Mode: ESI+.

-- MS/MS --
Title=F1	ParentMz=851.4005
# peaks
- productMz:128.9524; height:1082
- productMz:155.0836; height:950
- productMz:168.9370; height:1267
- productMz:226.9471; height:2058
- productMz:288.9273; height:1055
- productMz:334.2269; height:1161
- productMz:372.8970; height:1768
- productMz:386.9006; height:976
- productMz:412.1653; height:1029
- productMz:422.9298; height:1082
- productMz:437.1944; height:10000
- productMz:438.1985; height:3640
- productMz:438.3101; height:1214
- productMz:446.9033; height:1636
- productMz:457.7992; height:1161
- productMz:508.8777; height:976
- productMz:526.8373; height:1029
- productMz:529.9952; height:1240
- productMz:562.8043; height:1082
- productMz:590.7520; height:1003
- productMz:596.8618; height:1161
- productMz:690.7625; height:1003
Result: Ion formula probably C48H60NaO12+. This scan alone may not settle the call. Much of the strong signal is not assigned to this ion. Elutes at 328 s.

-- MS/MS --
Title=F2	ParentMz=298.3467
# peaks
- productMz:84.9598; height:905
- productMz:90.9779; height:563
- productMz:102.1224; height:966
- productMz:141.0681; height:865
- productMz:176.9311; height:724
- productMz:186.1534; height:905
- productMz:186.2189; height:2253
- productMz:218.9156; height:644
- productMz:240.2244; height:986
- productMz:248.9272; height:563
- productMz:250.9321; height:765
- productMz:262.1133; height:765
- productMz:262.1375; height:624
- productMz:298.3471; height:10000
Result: Composition C20H44N+; not identified further. This scan alone may not settle the call. Elutes at 345 s.

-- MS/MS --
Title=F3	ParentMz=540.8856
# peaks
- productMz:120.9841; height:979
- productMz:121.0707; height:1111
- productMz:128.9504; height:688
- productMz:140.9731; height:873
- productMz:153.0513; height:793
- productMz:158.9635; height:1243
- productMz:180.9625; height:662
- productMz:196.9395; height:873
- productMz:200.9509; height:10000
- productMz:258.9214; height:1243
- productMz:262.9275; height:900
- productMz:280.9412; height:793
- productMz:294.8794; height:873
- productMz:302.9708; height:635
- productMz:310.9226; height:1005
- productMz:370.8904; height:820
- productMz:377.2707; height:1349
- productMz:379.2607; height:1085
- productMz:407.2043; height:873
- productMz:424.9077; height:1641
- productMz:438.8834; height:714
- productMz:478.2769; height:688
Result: Reads as inorganic or metal-containing ion. Elutes at 360 s.

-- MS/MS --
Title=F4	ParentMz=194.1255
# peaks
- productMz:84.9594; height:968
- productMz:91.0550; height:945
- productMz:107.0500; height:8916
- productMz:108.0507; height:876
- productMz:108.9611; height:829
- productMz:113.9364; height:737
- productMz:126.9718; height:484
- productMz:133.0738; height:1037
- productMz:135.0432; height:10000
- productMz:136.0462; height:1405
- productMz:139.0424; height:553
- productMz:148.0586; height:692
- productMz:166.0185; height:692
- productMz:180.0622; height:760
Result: Unknown. Elutes at 351 s.

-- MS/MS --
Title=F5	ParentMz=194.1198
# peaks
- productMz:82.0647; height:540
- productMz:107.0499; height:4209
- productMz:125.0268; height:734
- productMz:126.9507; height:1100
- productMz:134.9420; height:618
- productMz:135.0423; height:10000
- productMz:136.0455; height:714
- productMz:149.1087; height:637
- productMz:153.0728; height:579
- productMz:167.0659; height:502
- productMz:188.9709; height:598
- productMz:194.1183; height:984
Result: Small ions: 107.0499 C7H7O+. Elutes at 338 s.

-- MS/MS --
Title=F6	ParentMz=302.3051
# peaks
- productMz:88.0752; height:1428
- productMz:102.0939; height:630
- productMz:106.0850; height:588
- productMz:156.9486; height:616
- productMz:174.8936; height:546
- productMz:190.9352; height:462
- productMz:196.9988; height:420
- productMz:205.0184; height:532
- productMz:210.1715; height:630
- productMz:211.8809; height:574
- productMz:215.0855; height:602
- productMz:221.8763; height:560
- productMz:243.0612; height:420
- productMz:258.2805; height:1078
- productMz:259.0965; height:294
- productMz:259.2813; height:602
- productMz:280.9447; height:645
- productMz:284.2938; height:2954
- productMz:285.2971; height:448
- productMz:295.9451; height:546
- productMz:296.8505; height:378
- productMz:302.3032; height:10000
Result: Composition C18H40NO2+; not identified further. Elutes at 301 s.

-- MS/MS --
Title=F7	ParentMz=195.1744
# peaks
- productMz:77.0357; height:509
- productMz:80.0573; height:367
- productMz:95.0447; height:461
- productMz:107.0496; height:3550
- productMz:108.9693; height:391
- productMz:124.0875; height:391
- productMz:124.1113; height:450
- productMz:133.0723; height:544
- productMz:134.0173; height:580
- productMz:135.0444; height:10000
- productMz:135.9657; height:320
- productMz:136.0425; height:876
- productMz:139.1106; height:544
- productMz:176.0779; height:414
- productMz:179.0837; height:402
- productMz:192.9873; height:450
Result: Composition C13H23O+; not identified further. This scan alone may not settle the call. Much of the strong signal is not assigned to this ion. Elutes at 367 s.

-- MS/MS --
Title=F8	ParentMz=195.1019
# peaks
- productMz:84.9585; height:1504
- productMz:91.0525; height:652
- productMz:95.0480; height:2844
- productMz:96.0519; height:435
- productMz:97.0648; height:544; id:C6H9O+ loss of C5H6O2
- productMz:105.0387; height:1449
- productMz:107.0479; height:3442
- productMz:115.9471; height:996
- productMz:121.0275; height:2211; id:C7H5O2+ loss of C4H10O
- productMz:121.0822; height:471
- productMz:135.0096; height:417
- productMz:135.0432; height:10000; id:C8H7O2+ loss of C3H8O
- productMz:136.0401; height:724
- productMz:149.0628; height:1196
- productMz:164.1544; height:507
- productMz:167.0678; height:1268
Result: C11H15O3+; most likely C11H14O3 as [M+H]+. No structure assigned. This scan alone may not settle the call. Elutes at 325 s.

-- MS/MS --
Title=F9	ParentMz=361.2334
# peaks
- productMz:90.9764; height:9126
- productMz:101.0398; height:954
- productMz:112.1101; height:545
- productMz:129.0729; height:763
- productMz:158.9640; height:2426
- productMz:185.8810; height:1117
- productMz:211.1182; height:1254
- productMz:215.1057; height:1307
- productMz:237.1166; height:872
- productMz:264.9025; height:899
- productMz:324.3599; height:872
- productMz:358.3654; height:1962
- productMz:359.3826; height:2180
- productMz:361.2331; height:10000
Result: Ion formula probably C20H34NaO4+. This scan alone may not settle the call. Much of the strong signal is not assigned to this ion. Elutes at 381 s.

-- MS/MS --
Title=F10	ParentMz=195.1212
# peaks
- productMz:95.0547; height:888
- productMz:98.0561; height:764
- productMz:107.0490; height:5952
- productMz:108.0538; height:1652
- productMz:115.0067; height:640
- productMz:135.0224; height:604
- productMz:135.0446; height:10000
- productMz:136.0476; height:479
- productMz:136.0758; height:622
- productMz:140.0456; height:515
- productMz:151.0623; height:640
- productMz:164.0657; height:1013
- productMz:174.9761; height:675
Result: Composition C11H16NO2+; not identified further. What was isolated is the M+1 isotope of that ion. Elutes at 313 s.

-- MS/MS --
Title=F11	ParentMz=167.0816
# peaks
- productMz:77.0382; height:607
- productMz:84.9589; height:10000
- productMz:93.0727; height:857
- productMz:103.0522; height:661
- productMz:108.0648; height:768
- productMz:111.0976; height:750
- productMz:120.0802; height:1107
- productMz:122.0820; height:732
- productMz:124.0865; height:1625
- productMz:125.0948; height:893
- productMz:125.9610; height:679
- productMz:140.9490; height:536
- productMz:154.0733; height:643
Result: Small ions: 122.0820 C4H12NO3+, 120.0802 C8H10N+, 77.0382 C6H5+. Elutes at 322 s.

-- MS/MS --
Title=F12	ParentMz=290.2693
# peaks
- productMz:75.0559; height:741
- productMz:88.0770; height:2722
- productMz:90.9795; height:1569
- productMz:99.9846; height:741
- productMz:110.0728; height:1307
- productMz:114.9977; height:1046
- productMz:118.0876; height:850
- productMz:122.0825; height:1068
- productMz:143.9948; height:806
- productMz:168.9627; height:1242
- productMz:174.8991; height:676
- productMz:195.0194; height:1177
- productMz:199.0172; height:937
- productMz:219.9153; height:806
- productMz:228.1226; height:1198
- productMz:228.2302; height:654
- productMz:229.0494; height:937
- productMz:242.0732; height:1111
- productMz:242.2488; height:10000; id:C15H32NO+ loss of CH4O2
- productMz:243.2565; height:806
- productMz:279.0980; height:719
- productMz:290.2673; height:5425; id:C16H36NO3+ (precursor)
Result: Ion formula probably C16H36NO3+. Elutes at 264 s.

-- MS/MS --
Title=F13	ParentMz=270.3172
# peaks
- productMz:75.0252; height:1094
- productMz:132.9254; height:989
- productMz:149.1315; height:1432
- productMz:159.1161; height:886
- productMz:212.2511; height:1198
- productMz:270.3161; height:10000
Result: Ion formula probably C18H40N+. This scan alone may not settle the call. Elutes at 362 s.

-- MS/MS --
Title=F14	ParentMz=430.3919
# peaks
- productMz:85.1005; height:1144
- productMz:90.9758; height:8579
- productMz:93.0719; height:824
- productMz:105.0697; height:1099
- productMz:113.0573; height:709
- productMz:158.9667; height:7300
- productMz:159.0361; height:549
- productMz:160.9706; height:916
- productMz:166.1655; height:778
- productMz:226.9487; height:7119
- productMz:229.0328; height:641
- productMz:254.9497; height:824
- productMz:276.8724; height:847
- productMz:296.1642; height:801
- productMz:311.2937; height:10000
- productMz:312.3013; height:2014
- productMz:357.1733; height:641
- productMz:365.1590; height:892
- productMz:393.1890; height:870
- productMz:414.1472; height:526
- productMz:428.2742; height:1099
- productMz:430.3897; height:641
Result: Ion formula probably C25H52NO4+. This scan alone may not settle the call. Much of the strong signal is not assigned to this ion. Elutes at 381 s.

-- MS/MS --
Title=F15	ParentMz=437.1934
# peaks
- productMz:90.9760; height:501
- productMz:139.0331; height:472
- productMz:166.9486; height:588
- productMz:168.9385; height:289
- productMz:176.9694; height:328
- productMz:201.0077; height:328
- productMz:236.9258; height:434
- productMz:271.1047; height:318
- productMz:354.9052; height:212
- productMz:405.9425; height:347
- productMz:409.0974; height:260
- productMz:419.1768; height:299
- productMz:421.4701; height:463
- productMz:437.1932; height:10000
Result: Ion formula probably C24H30NaO6+. This scan alone may not settle the call. Elutes at 326 s.

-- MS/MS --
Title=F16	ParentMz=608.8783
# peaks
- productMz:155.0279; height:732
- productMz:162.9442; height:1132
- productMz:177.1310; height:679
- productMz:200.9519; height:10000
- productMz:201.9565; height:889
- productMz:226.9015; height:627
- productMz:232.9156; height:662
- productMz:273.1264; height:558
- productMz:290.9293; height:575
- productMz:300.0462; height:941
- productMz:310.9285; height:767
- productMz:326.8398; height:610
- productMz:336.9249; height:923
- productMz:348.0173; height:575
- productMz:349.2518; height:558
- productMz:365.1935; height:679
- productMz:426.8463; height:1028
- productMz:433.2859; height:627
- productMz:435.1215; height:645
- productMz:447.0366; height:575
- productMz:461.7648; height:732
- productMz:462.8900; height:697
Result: Reads as inorganic or metal-containing ion. This scan alone may not settle the call. Elutes at 375 s.

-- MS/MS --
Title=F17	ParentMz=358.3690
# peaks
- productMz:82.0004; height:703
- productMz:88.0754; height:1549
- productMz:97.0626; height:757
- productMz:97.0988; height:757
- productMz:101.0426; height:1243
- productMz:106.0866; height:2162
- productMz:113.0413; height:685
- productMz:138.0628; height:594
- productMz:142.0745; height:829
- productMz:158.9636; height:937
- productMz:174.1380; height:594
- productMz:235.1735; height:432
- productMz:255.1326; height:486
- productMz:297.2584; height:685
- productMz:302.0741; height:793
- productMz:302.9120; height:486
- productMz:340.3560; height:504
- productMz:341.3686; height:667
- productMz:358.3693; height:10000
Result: Ion formula probably C22H48NO2+. Elutes at 374 s.

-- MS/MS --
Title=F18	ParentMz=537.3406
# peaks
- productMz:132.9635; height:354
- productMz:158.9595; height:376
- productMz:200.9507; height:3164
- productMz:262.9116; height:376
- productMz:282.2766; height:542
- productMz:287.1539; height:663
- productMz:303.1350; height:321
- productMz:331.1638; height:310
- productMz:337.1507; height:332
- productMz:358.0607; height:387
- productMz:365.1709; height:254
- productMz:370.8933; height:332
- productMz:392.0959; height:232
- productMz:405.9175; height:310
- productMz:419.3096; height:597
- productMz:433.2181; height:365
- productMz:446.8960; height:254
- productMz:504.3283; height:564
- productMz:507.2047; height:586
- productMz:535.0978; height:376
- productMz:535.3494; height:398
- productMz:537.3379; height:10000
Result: Ion formula probably C28H50NaO8+. This scan alone may not settle the call. Elutes at 384 s.

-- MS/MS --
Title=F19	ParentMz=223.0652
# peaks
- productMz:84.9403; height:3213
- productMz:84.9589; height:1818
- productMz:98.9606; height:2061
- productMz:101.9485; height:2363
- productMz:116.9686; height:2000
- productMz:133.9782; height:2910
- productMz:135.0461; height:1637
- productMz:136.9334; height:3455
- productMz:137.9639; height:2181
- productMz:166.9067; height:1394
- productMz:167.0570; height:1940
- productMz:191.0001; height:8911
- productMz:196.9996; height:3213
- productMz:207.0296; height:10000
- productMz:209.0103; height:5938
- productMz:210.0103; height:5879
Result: Reads as siloxane background ion. This scan alone may not settle the call. Elutes at 358 s.

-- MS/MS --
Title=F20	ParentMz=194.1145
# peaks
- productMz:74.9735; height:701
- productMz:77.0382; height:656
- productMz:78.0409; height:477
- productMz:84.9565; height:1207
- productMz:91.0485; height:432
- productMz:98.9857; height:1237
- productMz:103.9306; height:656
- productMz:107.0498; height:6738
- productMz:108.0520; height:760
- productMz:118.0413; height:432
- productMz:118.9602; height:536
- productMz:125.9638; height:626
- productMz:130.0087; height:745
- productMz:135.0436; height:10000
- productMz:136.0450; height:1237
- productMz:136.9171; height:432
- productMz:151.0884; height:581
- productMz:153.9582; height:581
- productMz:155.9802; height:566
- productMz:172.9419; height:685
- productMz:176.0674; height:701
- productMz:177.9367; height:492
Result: No annotation. Elutes at 235 s.

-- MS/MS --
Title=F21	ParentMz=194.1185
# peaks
- productMz:80.9495; height:1058
- productMz:93.0708; height:638; id:C7H9+
- productMz:98.9836; height:858
- productMz:105.0683; height:419
- productMz:107.0486; height:10000; id:C7H7O+ loss of C4H9NO
- productMz:109.0551; height:579
- productMz:135.0179; height:638
- productMz:135.0437; height:9443; id:C8H7O2+ loss of C3H9N
- productMz:136.0443; height:699
- productMz:140.9524; height:659
- productMz:159.0185; height:839
- productMz:164.1270; height:1198
- productMz:194.1176; height:1417; id:C11H16NO2+ (precursor)
Result: Composition C11H16NO2+; not identified further. This scan alone may not settle the call. Elutes at 310 s.

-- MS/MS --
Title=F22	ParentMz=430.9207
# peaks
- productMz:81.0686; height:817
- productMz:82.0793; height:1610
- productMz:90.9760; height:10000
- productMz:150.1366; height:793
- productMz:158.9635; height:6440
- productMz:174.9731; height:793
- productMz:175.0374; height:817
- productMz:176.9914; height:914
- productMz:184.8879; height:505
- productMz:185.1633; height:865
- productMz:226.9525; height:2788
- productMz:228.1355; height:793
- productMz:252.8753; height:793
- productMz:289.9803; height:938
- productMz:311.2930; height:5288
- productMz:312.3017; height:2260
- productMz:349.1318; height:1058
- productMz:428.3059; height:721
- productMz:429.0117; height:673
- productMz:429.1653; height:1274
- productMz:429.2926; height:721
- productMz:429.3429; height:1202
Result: Reads as inorganic or metal-containing ion. This scan alone may not settle the call. Elutes at 380 s.

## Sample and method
Instrument: maXis
Run type: blank
Method: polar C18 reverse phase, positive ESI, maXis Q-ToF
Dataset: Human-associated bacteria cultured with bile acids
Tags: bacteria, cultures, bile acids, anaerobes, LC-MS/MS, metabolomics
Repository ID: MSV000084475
